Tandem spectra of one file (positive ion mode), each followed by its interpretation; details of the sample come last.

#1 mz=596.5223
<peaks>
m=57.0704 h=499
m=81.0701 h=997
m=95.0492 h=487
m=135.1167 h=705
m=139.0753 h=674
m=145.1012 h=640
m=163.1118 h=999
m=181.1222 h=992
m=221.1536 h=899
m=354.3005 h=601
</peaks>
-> Tentative composition C36H70NO5+. Another ion of the same compound would help confirm this. Confidence 0.59. RT = 454 s.
Annotated peaks: 57.0704 = C4H9+; 81.0701 = C6H9+; 95.0492 = C6H7O+; 139.0753 = C8H11O2+; 145.1012 = C11H13+; 163.1118 = C11H15O+; 181.1222 = C11H17O2+; 221.1536 = C14H21O2+; 354.3005 = C21H40NO3+

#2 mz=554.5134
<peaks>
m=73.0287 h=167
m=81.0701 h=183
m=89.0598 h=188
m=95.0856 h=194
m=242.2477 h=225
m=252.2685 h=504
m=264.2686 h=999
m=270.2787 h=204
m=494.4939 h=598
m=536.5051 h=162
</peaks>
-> Likely formula C34H67NO4 ([M+H]+, ion C34H68NO4+). Confidence 0.80. RT = 441 s.
Annotated peaks: 73.0287 = C3H5O2+; 81.0701 = C6H9+; 95.0856 = C7H11+; 242.2477 = C15H32NO+; 252.2685 = C17H34N+; 264.2686 = C18H34N+; 270.2787 = C17H36NO+; 494.4939 = C32H64NO2+ (loss of C2H4O2); 536.5051 = C34H66NO3+ (loss of H2O)

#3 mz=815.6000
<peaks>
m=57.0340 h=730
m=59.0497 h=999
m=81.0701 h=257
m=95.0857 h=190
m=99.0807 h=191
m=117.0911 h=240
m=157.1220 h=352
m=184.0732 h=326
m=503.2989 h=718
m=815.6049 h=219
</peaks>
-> Small ions: 99.0807 C6H11O+, 95.0857 C7H11+, 81.0701 C6H9+, 59.0497 C3H7O+, 57.0340 C3H5O+. RT = 444 s

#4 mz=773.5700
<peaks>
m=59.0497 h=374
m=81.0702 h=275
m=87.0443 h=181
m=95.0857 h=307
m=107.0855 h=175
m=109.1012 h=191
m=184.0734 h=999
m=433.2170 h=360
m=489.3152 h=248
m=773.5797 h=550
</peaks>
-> Small ions: 109.1012 C8H13+, 107.0855 C8H11+, 95.0857 C7H11+, 87.0443 C4H7O2+, 81.0702 C6H9+, 59.0497 C3H7O+. RT = 445 s

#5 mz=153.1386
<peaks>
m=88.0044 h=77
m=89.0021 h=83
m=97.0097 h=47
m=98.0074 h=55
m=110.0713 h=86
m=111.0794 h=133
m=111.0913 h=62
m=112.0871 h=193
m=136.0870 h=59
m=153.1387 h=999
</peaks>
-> The ion is C9H17N2+. A better scan would help confirm this. RT = 453 s

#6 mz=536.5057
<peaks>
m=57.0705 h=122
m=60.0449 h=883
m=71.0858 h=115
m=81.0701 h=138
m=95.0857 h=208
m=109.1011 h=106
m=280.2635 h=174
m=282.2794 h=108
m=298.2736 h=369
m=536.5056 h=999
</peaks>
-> Tentative composition C34H66NO3+. Another ion of the same compound would help confirm this. Confidence 0.69. RT = 449 s.
Annotated peaks: 57.0705 = C4H9+; 60.0449 = C2H6NO+; 71.0858 = C5H11+; 81.0701 = C6H9+; 95.0857 = C7H11+; 109.1011 = C8H13+; 280.2635 = C18H34NO+; 282.2794 = C18H36NO+; 298.2736 = C18H36NO2+; 536.5056 = precursor

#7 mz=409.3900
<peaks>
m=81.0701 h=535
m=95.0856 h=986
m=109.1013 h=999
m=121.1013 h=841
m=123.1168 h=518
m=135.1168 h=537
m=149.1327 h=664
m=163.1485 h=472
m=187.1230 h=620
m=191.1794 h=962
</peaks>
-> Tentative formulas, best first: C24H49N4O+ (score 0.26, explains 100%). Small ions: 163.1485 C12H19+, 149.1327 C11H17+, 123.1168 C9H15+, 109.1013 C8H13+, 95.0856 C7H11+, 81.0701 C6H9+. RT = 449 s

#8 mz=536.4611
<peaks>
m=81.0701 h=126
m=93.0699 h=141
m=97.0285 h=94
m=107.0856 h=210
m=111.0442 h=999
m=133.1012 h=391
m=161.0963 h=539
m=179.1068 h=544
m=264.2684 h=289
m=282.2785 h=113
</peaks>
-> Small ions: 107.0856 C8H11+, 93.0699 C7H9+, 81.0701 C6H9+. RT = 440 s

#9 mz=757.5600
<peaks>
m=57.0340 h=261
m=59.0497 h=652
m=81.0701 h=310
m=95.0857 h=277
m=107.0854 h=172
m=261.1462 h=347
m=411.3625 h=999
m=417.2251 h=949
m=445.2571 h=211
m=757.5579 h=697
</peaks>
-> Tentative composition C44H78NaO8+. Another ion of the same compound would help confirm this. Confidence 0.67. RT = 442 s.
Annotated peaks: 57.0340 = C3H5O+; 59.0497 = C3H7O+; 81.0701 = C6H9+; 95.0857 = C7H11+; 107.0854 = C8H11+; 261.1462 = C14H22NaO3+; 417.2251 = C22H34NaO6+; 445.2571 = C24H38NaO6+; 757.5579 = precursor

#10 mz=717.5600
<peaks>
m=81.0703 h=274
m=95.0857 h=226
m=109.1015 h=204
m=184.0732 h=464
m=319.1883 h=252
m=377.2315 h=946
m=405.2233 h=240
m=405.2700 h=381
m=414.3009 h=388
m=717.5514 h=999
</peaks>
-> Small ions: 109.1015 C8H13+, 95.0857 C7H11+, 81.0703 C6H9+. RT = 444 s

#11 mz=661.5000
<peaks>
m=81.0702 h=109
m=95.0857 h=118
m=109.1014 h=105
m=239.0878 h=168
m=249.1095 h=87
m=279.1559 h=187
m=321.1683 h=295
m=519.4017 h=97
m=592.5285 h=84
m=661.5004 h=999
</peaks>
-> Small ions: 109.1014 C8H13+, 95.0857 C7H11+, 81.0702 C6H9+. RT = 445 s

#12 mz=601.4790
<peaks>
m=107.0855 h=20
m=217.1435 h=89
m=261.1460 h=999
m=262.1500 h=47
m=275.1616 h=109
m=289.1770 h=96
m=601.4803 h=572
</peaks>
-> Tentative formulas, best first: C33H65N2O7+ (score 0.52, explains 89%). If C33H65N2O7+: assigned ions: 289.1770 C13H25N2O5+, 275.1616 C12H23N2O5+, 261.1460 C11H21N2O5+, 217.1435 C11H21O4+. RT = 453 s

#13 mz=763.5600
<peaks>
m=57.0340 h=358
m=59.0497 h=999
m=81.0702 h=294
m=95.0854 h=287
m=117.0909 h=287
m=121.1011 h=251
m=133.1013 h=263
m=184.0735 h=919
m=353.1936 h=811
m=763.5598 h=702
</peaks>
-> Small ions: 95.0854 C7H11+, 81.0702 C6H9+, 59.0497 C3H7O+, 57.0340 C3H5O+. RT = 441 s

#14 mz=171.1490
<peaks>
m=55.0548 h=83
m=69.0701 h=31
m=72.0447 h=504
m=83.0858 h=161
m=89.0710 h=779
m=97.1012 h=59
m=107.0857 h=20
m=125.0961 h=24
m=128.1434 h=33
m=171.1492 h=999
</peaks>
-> Likely formula C9H18N2O ([M+H]+, ion C9H19N2O+). Confidence 0.89. RT = 454 s.
Annotated peaks: 55.0548 = C4H7+; 72.0447 = C3H6NO+ (loss of C6H13N); 83.0858 = C6H11+ (loss of C3H8N2O); 89.0710 = C3H9N2O+ (loss of C6H10); 97.1012 = C7H13+ (loss of C2H6N2O); 128.1434 = C8H18N+ (loss of HNCO); 171.1492 = precursor
Possible structures for C9H18N2O [M+H]+ (probability): 3-Cyclohexyl-1,1-dimethylurea, CN(C)C(=O)NC1CCCCC1 0.28; not listed 0.72

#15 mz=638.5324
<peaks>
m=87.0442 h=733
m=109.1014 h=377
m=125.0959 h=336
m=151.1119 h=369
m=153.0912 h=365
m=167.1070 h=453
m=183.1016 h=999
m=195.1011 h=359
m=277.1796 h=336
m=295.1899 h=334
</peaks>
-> Tentative composition C36H73NNaO6+. Another ion of the same compound would help confirm this. Confidence 0.81. RT = 455 s.
Annotated peaks: 87.0442 = C4H7O2+; 109.1014 = C8H13+; 151.1119 = C10H15O+; 153.0912 = C9H13O2+; 167.1070 = C10H15O2+; 183.1016 = C10H15O3+; 195.1011 = C11H15O3+; 277.1796 = C17H25O3+

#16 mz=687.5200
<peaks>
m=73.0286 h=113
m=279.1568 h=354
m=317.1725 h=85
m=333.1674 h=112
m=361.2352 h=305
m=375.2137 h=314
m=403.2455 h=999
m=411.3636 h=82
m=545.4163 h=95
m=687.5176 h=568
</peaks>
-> Small ions: 73.0286 C3H5O2+. RT = 443 s

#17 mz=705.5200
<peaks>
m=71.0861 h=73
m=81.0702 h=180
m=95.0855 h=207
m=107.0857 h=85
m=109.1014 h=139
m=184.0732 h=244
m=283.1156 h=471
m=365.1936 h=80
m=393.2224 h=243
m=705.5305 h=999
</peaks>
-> Small ions: 109.1014 C8H13+, 107.0857 C8H11+, 95.0855 C7H11+, 81.0702 C6H9+, 71.0861 C5H11+. RT = 447 s

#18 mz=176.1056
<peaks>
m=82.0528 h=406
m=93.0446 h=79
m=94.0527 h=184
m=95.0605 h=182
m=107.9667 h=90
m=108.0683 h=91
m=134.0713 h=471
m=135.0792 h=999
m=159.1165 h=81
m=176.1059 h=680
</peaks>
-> Small ions: 134.0713 C7H8N3+. RT = 449 s

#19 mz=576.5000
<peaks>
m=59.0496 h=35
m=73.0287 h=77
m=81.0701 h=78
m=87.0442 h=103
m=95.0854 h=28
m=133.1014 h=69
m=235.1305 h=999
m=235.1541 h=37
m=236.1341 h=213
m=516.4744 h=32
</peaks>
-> Small ions: 87.0442 C4H7O2+, 81.0701 C6H9+, 73.0287 C3H5O2+. RT = 455 s

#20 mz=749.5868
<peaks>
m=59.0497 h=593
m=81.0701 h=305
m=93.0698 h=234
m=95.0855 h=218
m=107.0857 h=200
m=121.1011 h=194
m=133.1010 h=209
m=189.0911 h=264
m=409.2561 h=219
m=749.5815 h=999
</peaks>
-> Tentative formulas, best first: C40H81N2O10+ (score 0.14, explains 100%). Small ions: 107.0857 C8H11+, 95.0855 C7H11+, 93.0698 C7H9+, 81.0701 C6H9+, 59.0497 C3H7O+. RT = 447 s

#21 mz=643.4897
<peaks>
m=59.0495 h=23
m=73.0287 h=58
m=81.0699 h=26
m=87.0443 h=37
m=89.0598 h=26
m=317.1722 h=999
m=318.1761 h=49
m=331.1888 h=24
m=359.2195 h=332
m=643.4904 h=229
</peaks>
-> Tentative formulas, best first: C35H67N2O8+ (score 0.54, explains 90%). If C35H67N2O8+: assigned ions: 359.2195 C17H31N2O6+, 317.1722 C14H25N2O6+, 73.0287 C3H5O2+. RT = 441 s

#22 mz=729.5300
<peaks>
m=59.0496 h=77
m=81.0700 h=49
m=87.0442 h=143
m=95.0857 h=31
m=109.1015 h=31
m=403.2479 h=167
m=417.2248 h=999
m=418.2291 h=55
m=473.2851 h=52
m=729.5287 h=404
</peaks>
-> Small ions: 87.0442 C4H7O2+, 59.0496 C3H7O+. RT = 446 s

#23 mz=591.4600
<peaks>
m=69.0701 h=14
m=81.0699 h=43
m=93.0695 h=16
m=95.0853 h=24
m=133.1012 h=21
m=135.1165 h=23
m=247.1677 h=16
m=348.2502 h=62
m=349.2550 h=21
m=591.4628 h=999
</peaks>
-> Small ions: 95.0853 C7H11+, 93.0695 C7H9+, 81.0699 C6H9+, 69.0701 C5H9+. RT = 440 s

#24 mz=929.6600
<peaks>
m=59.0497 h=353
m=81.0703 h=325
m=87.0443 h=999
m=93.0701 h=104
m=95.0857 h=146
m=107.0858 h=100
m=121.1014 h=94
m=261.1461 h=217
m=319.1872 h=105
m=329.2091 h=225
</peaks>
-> Small ions: 107.0858 C8H11+, 95.0857 C7H11+, 93.0701 C7H9+, 87.0443 C4H7O2+, 81.0703 C6H9+, 59.0497 C3H7O+. RT = 444 s

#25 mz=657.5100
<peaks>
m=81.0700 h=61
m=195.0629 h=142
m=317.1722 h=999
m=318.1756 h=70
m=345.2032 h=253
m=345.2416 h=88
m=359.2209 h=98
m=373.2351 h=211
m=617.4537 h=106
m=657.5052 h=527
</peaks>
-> Small ions: 81.0700 C6H9+. RT = 450 s

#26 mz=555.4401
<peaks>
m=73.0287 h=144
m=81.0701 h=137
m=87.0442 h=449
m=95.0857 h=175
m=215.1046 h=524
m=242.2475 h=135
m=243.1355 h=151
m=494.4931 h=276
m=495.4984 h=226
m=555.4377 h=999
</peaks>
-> Small ions: 95.0857 C7H11+, 87.0442 C4H7O2+, 81.0701 C6H9+, 73.0287 C3H5O2+. RT = 454 s

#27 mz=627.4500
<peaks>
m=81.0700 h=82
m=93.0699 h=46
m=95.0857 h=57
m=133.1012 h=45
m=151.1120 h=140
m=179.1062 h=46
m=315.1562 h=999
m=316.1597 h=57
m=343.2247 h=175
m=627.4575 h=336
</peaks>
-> Small ions: 151.1120 C10H15O+, 95.0857 C7H11+, 81.0700 C6H9+. RT = 443 s

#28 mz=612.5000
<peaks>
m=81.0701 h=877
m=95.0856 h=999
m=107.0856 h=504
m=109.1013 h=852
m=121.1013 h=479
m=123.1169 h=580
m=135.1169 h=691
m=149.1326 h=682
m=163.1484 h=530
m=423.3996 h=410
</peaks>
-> Tentative formulas, best first: C39H66NO4+ (score 0.63, explains 100%). If right, neutral C39H62O4, [M+NH4]+. If C39H66NO4+: main product ions: 423.3996 C31H51+, 163.1484 C12H19+, 149.1326 C11H17+, 123.1169 C9H15+, 109.1013 C8H13+, 107.0856 C8H11+, 95.0856 C7H11+, 81.0701 C6H9+. RT = 447 s

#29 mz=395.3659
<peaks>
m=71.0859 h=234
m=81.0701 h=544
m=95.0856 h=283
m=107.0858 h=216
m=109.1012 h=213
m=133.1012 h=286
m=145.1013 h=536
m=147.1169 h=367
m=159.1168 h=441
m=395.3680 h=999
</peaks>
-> Likely formula C29H50O2 ([M+H-2H2O]+, ion C29H47+). Class: Steroids and steroid derivatives. Confidence 0.86. RT = 449 s.
Annotated peaks: 71.0859 = C5H11+; 81.0701 = C6H9+; 95.0856 = C7H11+; 107.0858 = C8H11+; 109.1012 = C8H13+; 145.1013 = C11H13+; 147.1169 = C11H15+; 159.1168 = C12H15+; 395.3680 = precursor

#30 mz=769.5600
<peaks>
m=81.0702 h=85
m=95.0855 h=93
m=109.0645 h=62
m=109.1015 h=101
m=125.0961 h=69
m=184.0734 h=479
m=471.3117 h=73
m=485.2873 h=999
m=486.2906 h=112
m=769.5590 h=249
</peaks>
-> Small ions: 109.1015 C8H13+, 95.0855 C7H11+, 81.0702 C6H9+. RT = 445 s

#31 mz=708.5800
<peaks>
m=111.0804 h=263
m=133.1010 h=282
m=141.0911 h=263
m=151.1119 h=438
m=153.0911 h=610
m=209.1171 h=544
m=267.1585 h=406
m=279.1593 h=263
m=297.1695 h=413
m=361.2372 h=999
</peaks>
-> Tentative formulas, best first: C42H78NO7+ (score 0.36, explains 100%). Small ions: 151.1119 C10H15O+. RT = 454 s

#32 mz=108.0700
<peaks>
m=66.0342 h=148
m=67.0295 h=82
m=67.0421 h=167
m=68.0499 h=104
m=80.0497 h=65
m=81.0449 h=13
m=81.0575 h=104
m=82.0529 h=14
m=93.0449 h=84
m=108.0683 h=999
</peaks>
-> Small ions: 93.0449 C5H5N2+, 81.0449 C4H5N2+, 80.0497 C5H6N+, 68.0499 C4H6N+, 67.0295 C3H3N2+, 66.0342 C4H4N+. RT = 452 s

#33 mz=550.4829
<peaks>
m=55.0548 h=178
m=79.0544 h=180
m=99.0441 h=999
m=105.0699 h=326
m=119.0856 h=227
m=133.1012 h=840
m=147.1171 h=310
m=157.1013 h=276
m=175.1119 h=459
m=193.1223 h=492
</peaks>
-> Tentative formulas, best first: C34H64NO4+ (score 0.89, explains 97%). If C34H64NO4+: fragments: 193.1223 C12H17O2+, 175.1119 C12H15O+, 157.1013 C12H13+, 147.1171 C11H15+, 119.0856 C9H11+, 105.0699 C8H9+, 99.0441 C5H7O2+, 79.0544 C6H7+, 55.0548 C4H7+. RT = 454 s

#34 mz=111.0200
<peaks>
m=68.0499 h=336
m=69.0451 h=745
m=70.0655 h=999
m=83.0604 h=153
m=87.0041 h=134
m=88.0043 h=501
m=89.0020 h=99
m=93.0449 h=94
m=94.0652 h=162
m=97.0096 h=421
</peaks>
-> No annotation. RT = 456 s

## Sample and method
Organism: Homo sapiens
Acquired on: Q Exactive
Preparation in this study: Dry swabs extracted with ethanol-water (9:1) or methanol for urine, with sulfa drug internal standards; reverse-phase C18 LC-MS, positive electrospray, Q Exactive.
Sample metadata: extract: ethanol-water (9:1); method: C18 positive ESI, Q Exactive; material: feces; clinical group: healthy
Title: Amerindians UrbanizationGradient
Keywords: feces, urine, skin, urban
Repository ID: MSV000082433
